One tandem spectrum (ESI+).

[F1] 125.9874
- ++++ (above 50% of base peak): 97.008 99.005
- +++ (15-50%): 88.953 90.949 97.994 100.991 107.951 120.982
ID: Likely inorganic or metal-containing ion. A better scan would help confirm this. Retention 1.9 min.

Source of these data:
Organism or sample type: Homo sapiens
Instrument: maXis
Study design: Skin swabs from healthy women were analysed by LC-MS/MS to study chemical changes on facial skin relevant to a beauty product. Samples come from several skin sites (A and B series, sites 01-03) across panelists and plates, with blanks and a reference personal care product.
Sample: extract: ethanol-water 1:1; material: facial skin swab; clinical group: healthy; method: C18 reverse phase, ESI positive, maXis
Project: Shiseido skin samples
